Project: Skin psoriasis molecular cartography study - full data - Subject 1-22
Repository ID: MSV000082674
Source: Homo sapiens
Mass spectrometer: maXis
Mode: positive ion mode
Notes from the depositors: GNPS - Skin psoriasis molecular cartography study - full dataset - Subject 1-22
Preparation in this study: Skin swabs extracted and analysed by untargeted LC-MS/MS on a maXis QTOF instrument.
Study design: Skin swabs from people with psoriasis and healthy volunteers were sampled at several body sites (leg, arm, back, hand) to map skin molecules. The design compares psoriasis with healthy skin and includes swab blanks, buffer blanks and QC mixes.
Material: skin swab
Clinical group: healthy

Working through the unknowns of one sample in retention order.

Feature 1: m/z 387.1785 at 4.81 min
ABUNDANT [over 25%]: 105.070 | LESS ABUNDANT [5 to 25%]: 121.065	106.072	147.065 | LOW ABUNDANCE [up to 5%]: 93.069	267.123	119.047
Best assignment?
C22H27O6+; most likely C22H26O6 as [M+H]+. No structure assigned. A better scan would help confirm this.
Ranked candidates for C22H26O6 [M+H]+: Cc1ccc(C2OC3COC(c4ccc(C)cc4)OC3C(C(O)CO)O2)cc1: 42% | Cc1ccccc1C1OC2COC(c3ccccc3C)OC2C(C(O)CO)O1: 6% | Cc1ccc(C2OCC(C3OC(c4ccc(C)cc4)OC3C(O)CO)O2)cc1: 3% | Cc1ccc(C2OCC(C(O)C(O)C3COC(c4ccc(C)cc4)O3)O2)cc1: 3% | something else: 46%
Assigned peaks: m/z 93.069 C7H9+ | m/z 105.070 C8H9+ | m/z 121.065 C8H9O+ | m/z 147.065 C6H11O4+ | m/z 267.123 C14H19O5+

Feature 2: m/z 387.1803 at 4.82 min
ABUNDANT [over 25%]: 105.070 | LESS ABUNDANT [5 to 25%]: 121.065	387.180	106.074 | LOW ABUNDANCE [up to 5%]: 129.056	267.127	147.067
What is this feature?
Tentatively Cc1ccc(C2OC3COC(c4ccc(C)cc4)OC3C(C(O)CO)O2)cc1 (C22H26O6, [M+H]+).
Ranked candidates for C22H26O6 [M+H]+: Cc1ccc(C2OC3COC(c4ccc(C)cc4)OC3C(C(O)CO)O2)cc1: 51% | Cc1ccc(C2OCC(C3OC(c4ccc(C)cc4)OC3C(O)CO)O2)cc1: 5% | Cc1ccc(C2OCC(C(O)C(O)C3COC(c4ccc(C)cc4)O3)O2)cc1: 4% | something else: 40%
Assigned peaks: m/z 105.070 C8H9+ | m/z 121.065 C8H9O+ | m/z 387.180 C22H27O6+ (precursor)

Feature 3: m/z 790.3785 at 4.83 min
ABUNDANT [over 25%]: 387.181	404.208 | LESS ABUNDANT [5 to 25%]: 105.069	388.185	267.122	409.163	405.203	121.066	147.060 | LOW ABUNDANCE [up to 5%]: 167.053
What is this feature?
Best ion formula, uncertain: C44H56NO12+. This ion alone may not settle the call.
Assigned peaks: m/z 105.069 C8H9+ | m/z 121.066 C8H9O+ | m/z 267.122 C14H19O5+ | m/z 387.181 C22H27O6+ | m/z 404.208 C22H30NO6+ | m/z 405.203 C26H29O4+ | m/z 409.163 C24H25O6+

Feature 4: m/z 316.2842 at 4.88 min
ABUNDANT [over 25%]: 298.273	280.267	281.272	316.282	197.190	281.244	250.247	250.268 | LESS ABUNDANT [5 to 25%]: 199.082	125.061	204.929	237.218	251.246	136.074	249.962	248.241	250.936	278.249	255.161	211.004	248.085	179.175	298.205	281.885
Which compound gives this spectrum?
The ion is C18H38NO3+.

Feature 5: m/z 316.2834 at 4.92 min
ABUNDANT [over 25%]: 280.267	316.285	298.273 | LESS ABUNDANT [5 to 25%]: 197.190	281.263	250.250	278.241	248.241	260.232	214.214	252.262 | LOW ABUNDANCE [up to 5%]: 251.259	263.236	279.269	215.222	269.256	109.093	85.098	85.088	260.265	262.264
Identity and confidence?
Best ion formula, uncertain: C18H38NO3+.

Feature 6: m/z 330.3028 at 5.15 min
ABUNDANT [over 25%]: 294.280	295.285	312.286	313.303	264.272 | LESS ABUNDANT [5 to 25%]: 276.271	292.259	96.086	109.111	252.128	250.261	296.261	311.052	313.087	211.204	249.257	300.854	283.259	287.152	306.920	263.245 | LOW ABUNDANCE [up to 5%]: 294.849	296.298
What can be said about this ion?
The ion is C19H40NO3+. A better scan would help confirm this.

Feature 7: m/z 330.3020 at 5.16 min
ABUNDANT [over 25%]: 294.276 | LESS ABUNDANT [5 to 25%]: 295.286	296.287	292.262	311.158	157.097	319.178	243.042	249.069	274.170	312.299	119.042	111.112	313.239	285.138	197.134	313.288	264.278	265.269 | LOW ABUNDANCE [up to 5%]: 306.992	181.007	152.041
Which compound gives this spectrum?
The ion is C19H40NO3+. A better scan would help confirm this. Much of the strong signal is not assigned to this ion.

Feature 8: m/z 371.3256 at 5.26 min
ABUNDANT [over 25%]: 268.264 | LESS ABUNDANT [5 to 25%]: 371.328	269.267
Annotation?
Best ion formula, uncertain: C21H43N2O3+.
Assigned peaks: m/z 268.264 C17H34NO+ | m/z 371.328 C21H43N2O3+ (precursor)

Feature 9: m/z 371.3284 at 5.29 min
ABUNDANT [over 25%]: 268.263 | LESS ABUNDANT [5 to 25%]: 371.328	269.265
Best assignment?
Best ion formula, uncertain: C21H43N2O3+.
Assigned peaks: m/z 268.263 C17H34NO+ | m/z 371.328 C21H43N2O3+ (precursor)

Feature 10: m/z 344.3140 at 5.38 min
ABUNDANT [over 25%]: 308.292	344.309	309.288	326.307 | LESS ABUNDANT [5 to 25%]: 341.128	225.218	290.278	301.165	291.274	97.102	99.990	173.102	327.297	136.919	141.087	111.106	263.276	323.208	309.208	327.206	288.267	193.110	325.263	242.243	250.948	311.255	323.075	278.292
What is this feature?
Best ion formula, uncertain: C20H42NO3+.

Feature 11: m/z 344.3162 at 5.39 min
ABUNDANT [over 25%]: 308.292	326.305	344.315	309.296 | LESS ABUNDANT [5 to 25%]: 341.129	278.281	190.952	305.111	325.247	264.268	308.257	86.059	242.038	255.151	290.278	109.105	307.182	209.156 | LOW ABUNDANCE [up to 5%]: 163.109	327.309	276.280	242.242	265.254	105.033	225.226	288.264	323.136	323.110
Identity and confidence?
The ion is C20H42NO3+. A better scan would help confirm this.
Assigned peaks: m/z 86.059 C4H8NO+ | m/z 264.268 C18H34N+ | m/z 265.254 C18H33O+ | m/z 308.292 C20H38NO+ | m/z 326.305 C20H40NO2+ | m/z 344.315 C20H42NO3+ (precursor)

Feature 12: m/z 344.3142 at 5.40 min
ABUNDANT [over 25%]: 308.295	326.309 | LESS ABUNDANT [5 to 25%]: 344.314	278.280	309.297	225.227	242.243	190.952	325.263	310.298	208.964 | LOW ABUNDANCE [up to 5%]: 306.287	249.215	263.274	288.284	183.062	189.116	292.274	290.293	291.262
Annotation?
The ion is C20H42NO3+. A better scan would help confirm this.

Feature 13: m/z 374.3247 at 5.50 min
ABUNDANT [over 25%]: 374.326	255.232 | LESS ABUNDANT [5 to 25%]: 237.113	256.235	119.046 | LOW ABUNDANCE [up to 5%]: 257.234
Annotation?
[M]+ of C21H44NO4; a weak lead is bis(2-hydroxyethyl)-methyl-(2-tetradecanoyloxyethyl)azanium, CCCCCCCCCCCCCC(=O)OCC[N+](C)(CCO)CCO or something close to it.
Ranked candidates for C21H44NO4 [M]+: bis(2-hydroxyethyl)-methyl-(2-tetradecanoyloxyethyl)azanium, CCCCCCCCCCCCCC(=O)OCC[N+](C)(CCO)CCO: 57% | something else: 43%
Assigned peaks: m/z 255.232 C16H31O2+ | m/z 374.326 C21H44NO4+ (precursor)

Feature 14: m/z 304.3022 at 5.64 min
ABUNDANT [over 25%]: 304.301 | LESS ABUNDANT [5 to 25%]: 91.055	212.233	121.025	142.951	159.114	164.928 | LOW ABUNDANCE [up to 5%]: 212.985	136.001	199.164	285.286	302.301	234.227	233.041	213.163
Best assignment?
The ion is C21H38N+. A better scan would help confirm this.

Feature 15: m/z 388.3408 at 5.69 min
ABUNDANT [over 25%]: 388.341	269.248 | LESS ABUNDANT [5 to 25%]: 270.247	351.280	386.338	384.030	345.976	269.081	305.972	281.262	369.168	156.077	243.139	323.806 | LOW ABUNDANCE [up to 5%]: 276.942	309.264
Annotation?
The ion is C22H46NO4+. A better scan would help confirm this.

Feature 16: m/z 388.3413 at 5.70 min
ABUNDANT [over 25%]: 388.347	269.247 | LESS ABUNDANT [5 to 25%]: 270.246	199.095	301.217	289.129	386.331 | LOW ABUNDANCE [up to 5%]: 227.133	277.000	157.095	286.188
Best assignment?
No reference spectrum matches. Ranked ion formulas (unconfirmed): C22H46NO4+ (37% of fragment height).

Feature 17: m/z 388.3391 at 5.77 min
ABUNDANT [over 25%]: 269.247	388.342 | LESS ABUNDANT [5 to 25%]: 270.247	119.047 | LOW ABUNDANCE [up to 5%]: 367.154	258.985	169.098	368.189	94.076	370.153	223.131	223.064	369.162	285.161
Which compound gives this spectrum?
The ion is C22H46NO4+. A better scan would help confirm this.
Assigned peaks: m/z 269.247 C17H33O2+ | m/z 388.342 C22H46NO4+ (precursor)

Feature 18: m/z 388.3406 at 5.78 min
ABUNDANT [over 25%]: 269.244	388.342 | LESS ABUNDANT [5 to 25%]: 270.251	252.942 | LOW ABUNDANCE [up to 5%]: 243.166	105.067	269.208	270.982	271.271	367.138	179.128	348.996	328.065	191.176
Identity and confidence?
The ion is C22H46NO4+. A better scan would help confirm this. Much of the strong signal is not assigned to this ion.

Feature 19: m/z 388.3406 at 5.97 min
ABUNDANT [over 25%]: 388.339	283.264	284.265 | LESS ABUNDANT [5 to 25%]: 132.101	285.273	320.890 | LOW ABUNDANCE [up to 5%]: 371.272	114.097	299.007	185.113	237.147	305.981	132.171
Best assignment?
Best ion formula, uncertain: C22H46NO4+. A better scan would help confirm this.
Assigned peaks: m/z 132.101 C6H14NO2+ | m/z 283.264 C18H35O2+ | m/z 388.339 C22H46NO4+ (precursor)
